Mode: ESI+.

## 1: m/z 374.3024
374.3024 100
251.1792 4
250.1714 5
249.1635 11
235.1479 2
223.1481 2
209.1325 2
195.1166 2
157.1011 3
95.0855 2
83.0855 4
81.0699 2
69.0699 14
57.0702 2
Ion formula C22H41NNaO2+; adduct and structure open. This ion alone may not settle the call. RT = 462 s

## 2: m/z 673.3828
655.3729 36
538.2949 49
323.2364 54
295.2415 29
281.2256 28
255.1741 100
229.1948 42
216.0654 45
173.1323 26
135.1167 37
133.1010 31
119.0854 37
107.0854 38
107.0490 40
Neutral losses: H2O to 655.3729. By mass alone: 173.1323 C13H17+, 135.1167 C10H15+, 133.1010 C10H13+, 119.0854 C9H11+, 107.0854 C8H11+, 107.0490 C7H7O+. Formula candidates: C33H58N2O10P+ (100% of fragment height); C40H53N2O7+ (100% of fragment height). RT = 465 s

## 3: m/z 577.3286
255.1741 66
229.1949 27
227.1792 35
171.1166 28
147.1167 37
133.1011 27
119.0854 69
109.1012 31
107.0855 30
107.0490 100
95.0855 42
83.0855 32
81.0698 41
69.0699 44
By mass alone: 171.1166 C13H15+, 147.1167 C11H15+, 133.1011 C10H13+, 119.0854 C9H11+, 109.1012 C8H13+, 107.0855 C8H11+, 107.0490 C7H7O+, 95.0855 C7H11+, 83.0855 C6H11+, 81.0698 C6H9+, 69.0699 C5H9+. Formula candidates: C31H49N2O6S+ (100% of fragment height). RT = 450 s

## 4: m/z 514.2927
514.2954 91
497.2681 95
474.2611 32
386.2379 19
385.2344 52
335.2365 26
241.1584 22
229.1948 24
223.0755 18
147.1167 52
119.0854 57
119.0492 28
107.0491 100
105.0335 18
By mass alone: 147.1167 C11H15+, 119.0854 C9H11+, 107.0491 C7H7O+. Formula candidates: C25H44N3O6S+ (92% of fragment height). RT = 451 s

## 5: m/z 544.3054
544.3049 98 C34H42NO5+ precursor
526.2949 27 C34H40NO4+ (loss of H2O)
393.2412 20 C26H33O3+ (loss of C8H9NO2)
375.2308 27 C26H31O2+ (loss of C8H11NO3)
323.2361 24 C23H31O+
295.2410 24 C22H31+
175.1480 22 C13H19+
173.1322 34 C13H17+
147.1166 32 C11H15+
135.1167 31 C10H15+
135.0439 27 C8H7O2+
119.0854 58 C9H11+
109.1011 25 C8H13+
107.0490 100 C7H7O+
C34H42NO5+; most likely C34H41NO5 as [M+H]+. No structure assigned. RT = 455 s

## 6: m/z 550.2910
550.2916 100 C34H41NNaO4+ precursor
532.2811 10 C34H39NNaO3+ (loss of H2O)
482.2270 2
442.2367 2 C29H32NO3+ (loss of C5H9NaO)
359.2339 17 C24H32NaO+ (loss of C10H9NO3)
322.1045 18 C17H17NNaO4+
216.0652 5 C12H10NO3+
215.0550 30 C10H10NNaO3+•
214.0473 12 C10H9NNaO3+
175.1476 2 C13H19+
133.1009 2 C10H13+
119.0854 5 C9H11+
107.0491 3 C7H7O+
59.0493 4 C3H7O+
Best ion formula, uncertain: C34H41NNaO4+. This ion alone may not settle the call. RT = 467 s

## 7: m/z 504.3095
504.3119 33 C32H42NO4+ precursor
463.2800 60
315.2314 66 C21H31O2+ (loss of C11H11NO2)
297.2210 54 C21H29O+
279.2103 37 C21H27+
269.2260 19 C20H29+
255.2105 33 C19H27+
173.1324 19 C13H17+
147.1167 24 C11H15+
125.1324 18 C9H17+
109.1011 100 C8H13+
107.0490 71 C7H7O+
69.0699 53 C5H9+
59.0493 36 C3H7O+
Ion formula C32H42NO4+; adduct and structure open. This scan alone may not settle the call. RT = 454 s

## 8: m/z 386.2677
386.2681 100 C24H36NO3+ precursor
369.2605 10
368.2579 63 C24H34NO2+ (loss of H2O)
214.1071 94
199.1481 9 C15H19+ (loss of C9H17NO3)
196.1331 26 C11H18NO2+ (loss of C13H18O)
196.0965 7 C10H14NO3+ (loss of C14H22)
191.1793 17 C14H23+ (loss of C10H13NO3)
189.1636 7 C14H21+ (loss of C10H15NO3)
175.1481 12 C13H19+
173.1324 30 C13H17+
170.1174 49 C9H16NO2+
95.0854 10 C7H11+
81.0698 7 C6H9+
C24H36NO3+; most likely C24H35NO3 as [M+H]+. No structure assigned. RT = 453 s

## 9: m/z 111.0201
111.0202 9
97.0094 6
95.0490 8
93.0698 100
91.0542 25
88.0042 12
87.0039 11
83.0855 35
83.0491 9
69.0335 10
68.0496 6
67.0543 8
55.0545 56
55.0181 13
By mass alone: 55.0181 C3H3O+. RT = 453 s

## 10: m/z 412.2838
412.2827 54 C26H38NO3+ precursor
394.2734 24 C26H36NO2+ (loss of H2O)
306.2787 14
225.1637 11 C17H21+ (loss of C9H17NO3)
217.1948 10 C16H25+ (loss of C10H13NO3)
214.1071 100
213.1635 15 C16H21+ (loss of C10H17NO3)
196.0966 10 C10H14NO3+
182.1174 70 C10H16NO2+
170.1173 17 C9H16NO2+
143.0854 11 C11H11+
95.0854 10 C7H11+
83.0854 11 C6H11+
69.0699 33 C5H9+
Ion formula C26H38NO3+; adduct and structure open. RT = 467 s

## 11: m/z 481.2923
481.2919 100 C28H42NaO5+ precursor
396.2500 1
356.2272 3
355.2239 27 C21H32NaO3+ (loss of C7H10O2)
257.1801 1
256.1772 1
107.0491 4 C7H7O+
89.0597 1
69.0700 1
C28H42NaO5+; most likely C28H42O5 as [M+Na]+. No structure assigned. RT = 461 s.
Structure candidates for C28H42O5 [M+Na]+, most likely first: Chaxine B, CC(C)C(C)C=CC(C)C1CCC2C(=CC(=O)OC3(C)CCC(O)CC3=O)C(=O)CCC21C: 0.30; CC(C)C(C)C=CC(C)C1CCC2C(=CC(=O)OC3CCC(C)(O)C(=O)C3)C(=O)CCC21C: 0.05; something else: 0.65

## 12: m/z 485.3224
485.3228 100 C28H46NaO5+ precursor
441.2969 3
327.1773 4
228.1592 5
227.0884 4 C9H16NaO5+
219.1012 7 C13H15O3+
153.0908 4 C9H13O2+
134.1043 4
133.1010 76 C10H13+
107.0490 4 C7H7O+
105.0699 4 C8H9+
91.0541 10 C7H7+
83.0854 3
69.0699 7 C5H9+
C28H46NaO5+; most likely C28H46O5 as [M+Na]+. No structure assigned. RT = 469 s

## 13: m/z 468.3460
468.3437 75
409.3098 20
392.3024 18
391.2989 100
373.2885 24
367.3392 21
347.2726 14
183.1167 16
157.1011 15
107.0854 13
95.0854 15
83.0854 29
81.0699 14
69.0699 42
Formula candidates: C30H46NO3+ (86% of fragment height). Assuming C30H46NO3+: fragments: 409.3098 C28H41O2+, 391.2989 C28H39O+, 373.2885 C28H37+, 347.2726 C26H35+, 183.1167 C14H15+, 157.1011 C12H13+, 107.0854 C8H11+, 95.0854 C7H11+, 83.0854 C6H11+, 81.0699 C6H9+, 69.0699 C5H9+. RT = 448 s

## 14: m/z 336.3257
336.3255 39 C22H42NO+ precursor
319.2990 63 C22H39O+ (loss of NH3)
301.2885 34 C22H37+ (loss of H2O + NH3)
123.1167 34 C9H15+
121.1011 29
109.1011 61 C8H13+
97.1011 50 C7H13+
95.0854 100 C7H11+
83.0854 63 C6H11+
81.0698 97 C6H9+
69.0699 65 C5H9+
67.0543 54 C5H7+
57.0701 26 C4H9+
55.0545 32 C4H7+
Tentatively the lipid FA 22:2 amide (C22H41NO, [M+H]+). RT = 447 s

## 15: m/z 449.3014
449.3023 100 C28H42NaO3+ precursor
409.3151 3
242.1620 8
241.1585 11 C17H21O+
150.0547 4
132.0446 1
109.1012 2 C8H13+
107.0854 1 C8H11+
107.0491 4 C7H7O+
95.0855 2 C7H11+
83.0854 3 C6H11+
81.0698 2 C6H9+
69.0699 6 C5H9+
57.0702 1 C4H9+
C28H42NaO3+; most likely C28H42O3 as [M+Na]+. No structure assigned. This ion alone may not settle the call. RT = 453 s

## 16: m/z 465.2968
465.2947 100 C23H46O7P+ precursor
446.3140 1
402.3229 1
320.1717 1
193.0855 1 C11H13O3+
183.1163 1 C14H15+
107.0489 1 C7H7O+
105.0696 1 C8H9+
95.0854 1 C7H11+
93.0698 1 C7H9+
83.0854 1 C6H11+
81.0698 1 C6H9+
69.0699 3 C5H9+
57.0701 1 C4H9+
Tentatively the lipid LPA 20:1 (C23H45O7P, [M+H]+). RT = 469 s

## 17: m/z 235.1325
235.1325 100 C14H19O3+ precursor
217.0855 14
203.1063 12 C13H15O2+ (loss of CH4O)
193.1218 9 C12H17O2+ (loss of C2H2O)
193.0493 22
189.1271 14 C13H17O+ (loss of CH2O2)
185.0958 13 C13H13O+ (loss of CH6O2)
175.1114 21 C12H15O+ (loss of C2H4O2)
161.0958 10 C11H13O+ (loss of C3H6O2)
159.1165 18 C12H15+ (loss of C2H4O3)
157.1009 15 C12H13+ (loss of C2H6O3)
147.1165 12 C11H15+ (loss of C3H4O3)
139.0388 10 C7H7O3+ (loss of C7H12)
119.0853 9 C9H11+ (loss of C5H8O3)
Ion formula C14H19O3+; adduct and structure open. RT = 470 s

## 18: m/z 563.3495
563.3514 8 C34H47N2O5+ precursor
377.2468 7 C26H33O2+ (loss of C8H14N2O3)
283.2415 14 C21H31+
169.0428 100
147.1167 6 C11H15+
133.0646 8 C9H9O+
119.0854 65 C9H11+
111.0803 14 C7H11O+
109.1011 8 C8H13+
107.0855 6 C8H11+
107.0490 23 C7H7O+
95.0854 7 C7H11+
81.0698 8 C6H9+
69.0699 11 C5H9+
Best ion formula, uncertain: C34H47N2O5+. This scan alone may not settle the call. RT = 455 s

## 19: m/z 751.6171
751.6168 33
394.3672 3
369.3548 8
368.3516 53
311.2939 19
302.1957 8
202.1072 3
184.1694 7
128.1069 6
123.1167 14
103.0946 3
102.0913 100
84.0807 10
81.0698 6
By mass alone: 128.1069 C7H14NO+, 123.1167 C9H15+, 102.0913 C5H12NO+, 84.0807 C5H10N+, 81.0698 C6H9+. Formula candidates: C44H83N2O7+ (89% of fragment height). RT = 468 s

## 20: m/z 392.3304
392.3314 100 C28H42N+ precursor
375.3038 3 C28H39+ (loss of NH3)
268.2023 3
267.1980 21 C19H25N+•
267.1734 2
252.1742 4 C18H22N+ (loss of C10H20)
249.1637 2 C19H21+ (loss of C9H21N)
213.1497 2
149.0232 5
95.0855 2 C7H11+
83.0855 4 C6H11+
81.0699 2 C6H9+
69.0699 14 C5H9+
57.0702 3 C4H9+
Best ion formula, uncertain: C28H42N+. This ion alone may not settle the call. RT = 461 s

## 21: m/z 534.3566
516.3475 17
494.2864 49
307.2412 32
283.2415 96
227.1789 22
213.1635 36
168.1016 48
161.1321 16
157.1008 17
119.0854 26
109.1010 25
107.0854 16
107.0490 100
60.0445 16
By mass alone: 161.1321 C12H17+, 157.1008 C12H13+, 119.0854 C9H11+, 109.1010 C8H13+, 107.0854 C8H11+, 107.0490 C7H7O+, 60.0445 C2H6NO+. RT = 470 s

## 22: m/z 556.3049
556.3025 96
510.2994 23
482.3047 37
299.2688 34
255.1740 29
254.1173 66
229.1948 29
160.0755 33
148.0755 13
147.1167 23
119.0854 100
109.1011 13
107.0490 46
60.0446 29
Neutral losses: CH2O2 to 510.2994, C2H2O3 to 482.3047. Formula candidates: C35H42NO5+ (94% of fragment height). Assuming C35H42NO5+: peaks explained: 510.2994 C34H40NO3+, 482.3047 C33H40NO2+, 255.1740 C18H23O+, 254.1173 C16H16NO2+, 229.1948 C17H25+, 160.0755 C10H10NO+, 148.0755 C9H10NO+, 147.1167 C11H15+, 119.0854 C9H11+, 109.1011 C8H13+, 107.0490 C7H7O+, 60.0446 C2H6NO+. RT = 455 s

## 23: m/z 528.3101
528.3098 82 C34H42NO4+ precursor
511.2838 56 C34H39O4+ (loss of NH3)
510.2994 17 C34H40NO3+ (loss of H2O)
458.2693 29 C30H36NO3+ (loss of C4H6O)
336.1952 19 C22H26NO2+ (loss of C12H16O2)
257.1898 28 C18H25O+
255.1740 66 C18H23O+
229.1947 24 C17H25+
227.1792 16 C17H23+
173.1322 16 C13H17+
147.1166 29 C11H15+
119.0854 38 C9H11+
119.0490 26 C8H7O+
107.0490 100 C7H7O+
C34H42NO4+; most likely C34H41NO4 as [M+H]+. No structure assigned. RT = 471 s

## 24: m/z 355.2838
355.2827 30 C21H39O4+ precursor
337.2730 58 C21H37O3+ (loss of H2O)
315.2314 37
263.2368 97 C18H31O+ (loss of C3H8O3)
245.2262 86 C18H29+ (loss of C3H10O4)
123.1167 45 C9H15+
121.1011 45
109.1011 69 C8H13+
97.1012 31 C7H13+
95.0855 98 C7H11+
83.0855 41 C6H11+
81.0698 100 C6H9+
69.0699 40 C5H9+
67.0543 57 C5H7+
C21H39O4+; most likely C21H38O4 as [M+H]+. No structure assigned. RT = 461 s

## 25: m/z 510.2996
510.2992 100 C34H40NO3+ precursor
404.2589 16 C27H34NO2+ (loss of C7H6O)
295.2413 15 C22H31+
257.1896 11 C18H25O+
255.1740 23 C18H23O+
254.1171 14 C16H16NO2+
229.1948 12 C17H25+
227.1791 11 C17H23+
184.1693 34 C11H22NO+
176.0704 14 C10H10NO2+
147.1166 19 C11H15+
133.1010 13 C10H13+
119.0854 28 C9H11+
107.0490 75 C7H7O+
Best ion formula, uncertain: C34H40NO3+. This ion alone may not settle the call. RT = 467 s

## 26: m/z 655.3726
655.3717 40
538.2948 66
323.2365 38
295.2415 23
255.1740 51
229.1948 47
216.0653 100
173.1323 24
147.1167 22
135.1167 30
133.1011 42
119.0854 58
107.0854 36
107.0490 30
By mass alone: 173.1323 C13H17+, 147.1167 C11H15+, 135.1167 C10H15+, 133.1011 C10H13+, 119.0854 C9H11+, 107.0854 C8H11+, 107.0490 C7H7O+. Formula candidates: C40H51N2O6+ (100% of fragment height). RT = 466 s

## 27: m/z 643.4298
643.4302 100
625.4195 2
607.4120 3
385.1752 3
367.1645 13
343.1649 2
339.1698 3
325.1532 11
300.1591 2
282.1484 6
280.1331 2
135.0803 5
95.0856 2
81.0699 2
Neutral losses: H2O to 625.4195. By mass alone: 135.0803 C9H11O+, 95.0856 C7H11+, 81.0699 C6H9+. RT = 458 s

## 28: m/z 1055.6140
460.2475 30 C29H34NO4+
354.2056 39 C22H28NO3+
255.1740 100 C18H23O+
232.0601 36 C12H10NO4+
229.1947 59 C17H25+
227.1791 44 C17H23+
175.1479 43 C13H19+
173.1322 54 C13H17+
171.1165 32 C13H15+
147.1166 69 C11H15+
133.1010 31 C10H13+
119.0854 51 C9H11+
107.0854 31 C8H11+
107.0490 92 C7H7O+
C68H83N2O8+; most likely C34H41NO4 as [2M+H]+. No structure assigned. This ion alone may not settle the call. RT = 469 s

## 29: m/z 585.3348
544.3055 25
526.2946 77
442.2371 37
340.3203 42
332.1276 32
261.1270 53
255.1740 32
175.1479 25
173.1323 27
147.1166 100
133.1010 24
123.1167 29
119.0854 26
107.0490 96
By mass alone: 173.1323 C13H17+, 147.1166 C11H15+, 133.1010 C10H13+, 123.1167 C9H15+, 119.0854 C9H11+, 107.0490 C7H7O+. RT = 450 s

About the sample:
Source: Alternaria
Mass spectrometer: Q Exactive
Study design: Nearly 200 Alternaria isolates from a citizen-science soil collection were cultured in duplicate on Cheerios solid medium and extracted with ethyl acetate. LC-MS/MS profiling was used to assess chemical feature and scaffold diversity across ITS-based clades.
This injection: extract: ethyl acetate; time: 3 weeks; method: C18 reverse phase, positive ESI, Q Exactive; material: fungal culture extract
Data set: Chemical and Genetic Fungal Diversity
